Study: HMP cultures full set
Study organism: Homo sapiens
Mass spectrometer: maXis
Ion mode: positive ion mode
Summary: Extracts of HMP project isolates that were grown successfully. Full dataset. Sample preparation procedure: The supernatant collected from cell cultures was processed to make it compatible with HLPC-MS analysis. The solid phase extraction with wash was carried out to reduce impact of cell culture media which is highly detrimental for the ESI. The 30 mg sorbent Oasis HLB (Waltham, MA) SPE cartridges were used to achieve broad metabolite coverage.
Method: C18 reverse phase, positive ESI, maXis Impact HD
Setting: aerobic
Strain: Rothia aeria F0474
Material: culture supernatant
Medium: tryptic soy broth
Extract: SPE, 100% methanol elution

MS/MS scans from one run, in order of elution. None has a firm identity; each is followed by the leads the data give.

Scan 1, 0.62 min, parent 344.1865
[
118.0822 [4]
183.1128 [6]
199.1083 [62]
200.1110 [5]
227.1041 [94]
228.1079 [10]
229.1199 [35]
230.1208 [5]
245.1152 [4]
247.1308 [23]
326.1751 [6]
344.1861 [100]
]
Best ion formula, uncertain: C20H26NO4+. This scan alone may not settle the call.

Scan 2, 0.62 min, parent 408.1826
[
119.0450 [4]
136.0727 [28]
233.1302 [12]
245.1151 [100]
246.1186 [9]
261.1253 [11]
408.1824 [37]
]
No confident formula. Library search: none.

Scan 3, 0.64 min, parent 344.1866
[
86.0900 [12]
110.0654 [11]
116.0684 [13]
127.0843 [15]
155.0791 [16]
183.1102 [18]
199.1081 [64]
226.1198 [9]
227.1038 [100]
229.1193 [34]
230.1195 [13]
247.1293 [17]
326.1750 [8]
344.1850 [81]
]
Best ion formula, uncertain: C20H26NO4+. This scan alone may not settle the call. Some main peaks are unassigned, so the spectrum may be mixed.

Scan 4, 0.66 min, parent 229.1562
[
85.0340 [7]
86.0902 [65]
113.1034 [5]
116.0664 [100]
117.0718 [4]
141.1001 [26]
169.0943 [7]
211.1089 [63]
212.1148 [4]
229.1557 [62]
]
C11H21N2O3+; most likely C11H20N2O3 as [M+H]+. No structure assigned. Some main peaks are unassigned, so the spectrum may be mixed.

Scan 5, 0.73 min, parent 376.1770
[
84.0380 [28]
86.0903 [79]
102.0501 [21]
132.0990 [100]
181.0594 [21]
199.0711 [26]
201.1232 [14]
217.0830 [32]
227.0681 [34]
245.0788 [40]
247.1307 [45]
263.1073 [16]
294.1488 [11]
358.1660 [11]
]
Mass differences fit H2O to 358.1660. No confident formula. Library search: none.

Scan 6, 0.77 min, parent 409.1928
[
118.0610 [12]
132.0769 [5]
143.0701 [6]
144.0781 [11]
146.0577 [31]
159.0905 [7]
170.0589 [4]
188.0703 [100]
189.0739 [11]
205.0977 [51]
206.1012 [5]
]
The ion at 205.0977 would be the monomer if this is a proton-bound dimer. No confident formula. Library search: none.

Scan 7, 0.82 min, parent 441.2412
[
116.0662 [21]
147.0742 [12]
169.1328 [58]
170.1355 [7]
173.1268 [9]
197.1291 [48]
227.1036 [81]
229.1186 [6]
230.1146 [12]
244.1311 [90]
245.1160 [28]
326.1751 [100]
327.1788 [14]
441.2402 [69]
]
Ranked ion formulas (unconfirmed): C22H37N2O5S+, score 0.39. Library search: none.

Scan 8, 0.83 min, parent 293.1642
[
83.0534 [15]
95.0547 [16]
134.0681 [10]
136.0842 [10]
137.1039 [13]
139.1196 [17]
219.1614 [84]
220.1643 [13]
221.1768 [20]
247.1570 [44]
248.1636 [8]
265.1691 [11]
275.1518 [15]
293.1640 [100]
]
Mass differences fit H2O to 275.1518, CO to 265.1691, CH2O2 to 247.1570. No confident formula. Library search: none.

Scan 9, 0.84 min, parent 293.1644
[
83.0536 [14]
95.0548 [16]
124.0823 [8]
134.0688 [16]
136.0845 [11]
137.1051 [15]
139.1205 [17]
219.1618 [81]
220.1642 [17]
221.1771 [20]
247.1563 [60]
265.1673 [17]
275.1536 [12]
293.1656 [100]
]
Mass differences fit H2O to 275.1536, CO to 265.1673. Ranked ion formulas (unconfirmed): C11H25N4O3S+, score 0.52. The first would be C11H24N4O3S as [M+H]+. Under C11H25N4O3S+: fragments: 275.1536 C11H23N4O2S+, 265.1673 C10H25N4O2S+, 247.1563 C10H23N4OS+, 221.1771 C9H25N4S+, 219.1618 C9H23N4S+. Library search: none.

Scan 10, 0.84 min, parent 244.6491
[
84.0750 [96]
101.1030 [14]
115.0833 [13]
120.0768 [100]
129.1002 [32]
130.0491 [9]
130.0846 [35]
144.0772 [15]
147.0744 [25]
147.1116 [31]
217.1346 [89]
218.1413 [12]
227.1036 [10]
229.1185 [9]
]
No confident formula. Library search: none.

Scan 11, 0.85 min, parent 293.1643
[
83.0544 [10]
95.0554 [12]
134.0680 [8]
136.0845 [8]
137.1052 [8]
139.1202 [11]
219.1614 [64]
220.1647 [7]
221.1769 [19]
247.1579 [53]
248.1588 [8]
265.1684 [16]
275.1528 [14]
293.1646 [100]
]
Mass differences fit H2O to 275.1528, CO to 265.1684, CH2O2 to 247.1579. No confident formula. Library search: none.

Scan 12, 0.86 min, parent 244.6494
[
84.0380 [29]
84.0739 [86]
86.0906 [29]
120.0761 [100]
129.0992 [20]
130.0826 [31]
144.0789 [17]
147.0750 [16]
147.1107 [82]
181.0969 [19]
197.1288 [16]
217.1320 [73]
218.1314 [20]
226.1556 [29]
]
No confident formula. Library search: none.

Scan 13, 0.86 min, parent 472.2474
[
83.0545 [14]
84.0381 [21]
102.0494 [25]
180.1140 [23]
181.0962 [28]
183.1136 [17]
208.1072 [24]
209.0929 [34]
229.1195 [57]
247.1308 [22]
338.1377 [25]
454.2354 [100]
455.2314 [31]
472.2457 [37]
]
Mass differences fit H2O to 454.2354. Ranked ion formulas (unconfirmed): C22H38N3O6S+, score 0.29. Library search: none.

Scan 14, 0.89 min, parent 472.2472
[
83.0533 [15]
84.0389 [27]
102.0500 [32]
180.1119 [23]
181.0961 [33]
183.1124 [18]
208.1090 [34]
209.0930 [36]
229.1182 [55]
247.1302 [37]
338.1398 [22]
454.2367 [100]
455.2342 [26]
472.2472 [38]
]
Mass differences fit H2O to 454.2367. Ranked ion formulas (unconfirmed): C22H38N3O6S+, score 0.28. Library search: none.

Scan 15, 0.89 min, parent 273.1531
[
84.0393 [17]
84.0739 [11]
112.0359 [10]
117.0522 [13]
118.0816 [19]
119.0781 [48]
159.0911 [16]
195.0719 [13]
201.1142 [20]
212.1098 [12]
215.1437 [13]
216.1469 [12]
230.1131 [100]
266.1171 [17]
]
No confident formula. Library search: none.

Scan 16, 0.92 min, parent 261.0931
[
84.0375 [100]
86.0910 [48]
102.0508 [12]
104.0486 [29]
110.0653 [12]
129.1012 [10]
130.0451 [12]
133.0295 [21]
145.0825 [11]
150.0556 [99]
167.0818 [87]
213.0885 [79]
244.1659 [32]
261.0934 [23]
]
Mass differences fit CH4S to 213.0885. No confident formula. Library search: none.

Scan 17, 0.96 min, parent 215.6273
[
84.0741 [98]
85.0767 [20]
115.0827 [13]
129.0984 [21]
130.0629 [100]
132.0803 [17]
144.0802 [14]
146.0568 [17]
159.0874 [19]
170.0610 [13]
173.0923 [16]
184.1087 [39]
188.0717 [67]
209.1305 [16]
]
No confident formula. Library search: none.

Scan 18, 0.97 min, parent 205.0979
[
84.0388 [11]
86.0899 [7]
118.0614 [15]
130.0475 [12]
132.0778 [10]
142.0634 [7]
143.0703 [7]
143.1145 [10]
144.0764 [10]
146.0580 [32]
155.0796 [6]
159.0878 [7]
188.0703 [100] = C11H10NO2+ loss of NH3
189.0743 [12]
]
[M+H]+ of C11H12N2O2, probably Tryptophan, NC(Cc1c[nH]c2ccccc12)C(=O)O. This scan alone may not settle the call.
Chance of each structure for C11H12N2O2 [M+H]+: Tryptophan, NC(Cc1c[nH]c2ccccc12)C(=O)O 70%; not listed 30%

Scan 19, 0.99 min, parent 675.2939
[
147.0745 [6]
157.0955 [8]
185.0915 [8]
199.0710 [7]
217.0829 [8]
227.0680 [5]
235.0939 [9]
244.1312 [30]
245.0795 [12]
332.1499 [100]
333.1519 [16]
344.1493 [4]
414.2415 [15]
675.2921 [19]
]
No confident formula. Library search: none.

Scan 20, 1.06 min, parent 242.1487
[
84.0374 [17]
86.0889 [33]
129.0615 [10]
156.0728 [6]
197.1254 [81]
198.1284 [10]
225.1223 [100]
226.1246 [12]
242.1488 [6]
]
C11H20N3O3+; most likely C11H19N3O3 as [M+H]+. No structure assigned. Some main peaks are unassigned, so the spectrum may be mixed.

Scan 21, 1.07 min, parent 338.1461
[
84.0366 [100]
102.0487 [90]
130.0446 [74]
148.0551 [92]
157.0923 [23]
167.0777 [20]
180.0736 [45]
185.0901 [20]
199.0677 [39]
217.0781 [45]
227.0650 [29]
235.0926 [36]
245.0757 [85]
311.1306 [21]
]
No confident formula. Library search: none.

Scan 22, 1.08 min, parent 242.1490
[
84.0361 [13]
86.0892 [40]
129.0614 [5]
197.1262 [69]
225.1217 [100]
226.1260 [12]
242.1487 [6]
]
C11H20N3O3+; most likely C11H19N3O3 as [M+H]+. No structure assigned. Some main peaks are unassigned, so the spectrum may be mixed.

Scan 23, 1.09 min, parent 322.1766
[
120.0754 [100] = C3H10N3O2+
121.0786 [8]
219.1476 [69] = C13H19N2O+ loss of C3H5NO3
220.1506 [10]
223.1063 [67] = C11H15N2O3+ loss of C5H9NO
224.1098 [8]
247.1426 [20] = C14H19N2O2+ loss of C2H5NO2
322.1776 [5] = C16H24N3O4+ precursor
]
[M+H]+ of C16H23N3O4; probably Val-Phe-Gly, CC(C)C(N)C(=O)NC(Cc1ccccc1)C(=O)NCC(=O)O or a near isomer. Likely class: Polypeptides.
Chance of each structure for C16H23N3O4 [M+H]+: Val-Phe-Gly, CC(C)C(N)C(=O)NC(Cc1ccccc1)C(=O)NCC(=O)O 79%; not listed 21%

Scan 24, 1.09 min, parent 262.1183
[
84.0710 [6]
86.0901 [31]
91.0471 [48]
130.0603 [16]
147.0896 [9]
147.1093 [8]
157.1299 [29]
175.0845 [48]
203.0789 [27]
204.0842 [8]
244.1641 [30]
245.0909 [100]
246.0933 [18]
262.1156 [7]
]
The ion is C13H16N3O3+. This scan alone may not settle the call. Some main peaks are unassigned, so the spectrum may be mixed.

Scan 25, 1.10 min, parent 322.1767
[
120.0756 [100] = C3H10N3O2+
121.0792 [7]
219.1479 [69] = C13H19N2O+ loss of C3H5NO3
220.1509 [10]
223.1067 [64] = C11H15N2O3+ loss of C5H9NO
224.1097 [9]
247.1436 [24] = C14H19N2O2+ loss of C2H5NO2
]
[M+H]+ of C16H23N3O4; probably Val-Phe-Gly, CC(C)C(N)C(=O)NC(Cc1ccccc1)C(=O)NCC(=O)O or a near isomer. Likely class: Polypeptides.
Chance of each structure for C16H23N3O4 [M+H]+: Val-Phe-Gly, CC(C)C(N)C(=O)NC(Cc1ccccc1)C(=O)NCC(=O)O 79%; not listed 21%

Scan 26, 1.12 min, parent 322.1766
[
120.0756 [100] = C3H10N3O2+
121.0787 [8]
219.1477 [73] = C13H19N2O+ loss of C3H5NO3
220.1514 [9]
223.1063 [74] = C11H15N2O3+ loss of C5H9NO
224.1084 [9]
247.1424 [25] = C14H19N2O2+ loss of C2H5NO2
322.1753 [4]
]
[M+H]+ of C16H23N3O4; probably Val-Phe-Gly, CC(C)C(N)C(=O)NC(Cc1ccccc1)C(=O)NCC(=O)O or a near isomer. Likely class: Polypeptides.
Chance of each structure for C16H23N3O4 [M+H]+: Val-Phe-Gly, CC(C)C(N)C(=O)NC(Cc1ccccc1)C(=O)NCC(=O)O 79%; not listed 21%

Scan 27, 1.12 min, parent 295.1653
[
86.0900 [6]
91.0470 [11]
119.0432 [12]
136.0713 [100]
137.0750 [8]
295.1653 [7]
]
The ion is C15H23N2O4+. This scan alone may not settle the call. Some main peaks are unassigned, so the spectrum may be mixed.

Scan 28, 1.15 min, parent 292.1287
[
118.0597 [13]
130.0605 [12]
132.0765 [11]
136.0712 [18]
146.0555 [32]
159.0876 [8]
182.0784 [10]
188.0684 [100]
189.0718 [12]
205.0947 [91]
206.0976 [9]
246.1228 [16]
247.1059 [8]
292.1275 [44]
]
The ion is C14H18N3O4+.

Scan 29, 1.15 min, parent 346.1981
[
84.0377 [13]
86.0891 [97]
102.0491 [11]
118.0795 [8]
183.1103 [11]
199.1786 [100] = C11H23N2O+ loss of C4H5NO5
200.1822 [17]
201.1206 [35]
215.1387 [8] = C10H19N2O3+ loss of C5H9NO3
227.1742 [38] = C12H23N2O2+ loss of C3H5NO4
229.1164 [74] = C10H17N2O4+ loss of C5H11NO2
233.1484 [18] = C10H21N2O4+ loss of C5H7NO2
247.1303 [14] = C13H17N3O2+•
346.1948 [8] = C15H28N3O6+ precursor
]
C15H28N3O6+; most likely C15H27N3O6 as [M+H]+. No structure assigned.
Chance of each structure for C15H27N3O6 [M+H]+: Val-Glu-Val, CC(C)C(N)C(=O)NC(CCC(=O)O)C(=O)NC(C(=O)O)C(C)C 8%; Glu-Val-Val, CC(C)C(NC(=O)C(NC(=O)C(N)CCC(=O)O)C(C)C)C(=O)O 3%; not listed 89%
